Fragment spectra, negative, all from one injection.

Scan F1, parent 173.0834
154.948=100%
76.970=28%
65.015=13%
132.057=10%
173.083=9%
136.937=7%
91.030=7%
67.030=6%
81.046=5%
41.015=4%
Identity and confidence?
Unassigned. The spectrum may be mixed. RT = 16 s Collision energy 77.

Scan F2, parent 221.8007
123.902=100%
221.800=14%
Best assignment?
Reads as inorganic or metal-containing ion. RT = 65 s Collision energy 77.

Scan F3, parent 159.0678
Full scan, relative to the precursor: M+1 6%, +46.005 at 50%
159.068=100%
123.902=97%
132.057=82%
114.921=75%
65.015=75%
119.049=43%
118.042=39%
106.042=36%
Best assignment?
C8H7N4-; most likely C8H8N4 as [M-H]-. No structure assigned. RT = 76 s Collision energy 77.
Peak formulas, by exact mass: 65.015 C3HN2- (C5H6N2 lost); 106.042 C5H4N3- (C3H3N lost); 118.042 C6H4N3- (C2H3N lost); 119.049 C6H5N3-•; 132.057 C7H6N3- (HCN lost); 159.068 precursor

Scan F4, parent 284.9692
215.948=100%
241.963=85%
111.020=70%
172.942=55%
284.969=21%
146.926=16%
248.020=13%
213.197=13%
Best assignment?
Reads as inorganic or metal-containing ion. RT = 80 s Collision energy 77.

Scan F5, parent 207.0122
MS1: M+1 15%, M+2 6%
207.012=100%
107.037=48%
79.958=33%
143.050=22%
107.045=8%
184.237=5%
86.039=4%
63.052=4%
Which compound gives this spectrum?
Ion formula C10H7O3S-; adduct and structure open. A better scan would help confirm this. RT = 99 s Collision energy 77.

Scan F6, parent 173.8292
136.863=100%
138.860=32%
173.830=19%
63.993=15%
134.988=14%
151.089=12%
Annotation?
Reads as inorganic or metal-containing ion. RT = 126 s Collision energy 77.

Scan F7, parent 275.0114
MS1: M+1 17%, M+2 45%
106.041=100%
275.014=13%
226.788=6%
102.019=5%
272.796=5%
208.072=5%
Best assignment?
Ranked ion formulas (unconfirmed): C9H9Cl2N4O2- (score 0.33, explains 64%). RT = 143 s Collision energy 77.

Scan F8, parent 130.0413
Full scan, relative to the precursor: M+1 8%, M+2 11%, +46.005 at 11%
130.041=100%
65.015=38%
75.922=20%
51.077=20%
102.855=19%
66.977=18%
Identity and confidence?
C7H4N3-; most likely C7H5N3 as [M-H]-. No structure assigned. RT = 167 s Collision energy 77.

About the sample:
Instrument: Thermo Orbitrap Exploris 240
This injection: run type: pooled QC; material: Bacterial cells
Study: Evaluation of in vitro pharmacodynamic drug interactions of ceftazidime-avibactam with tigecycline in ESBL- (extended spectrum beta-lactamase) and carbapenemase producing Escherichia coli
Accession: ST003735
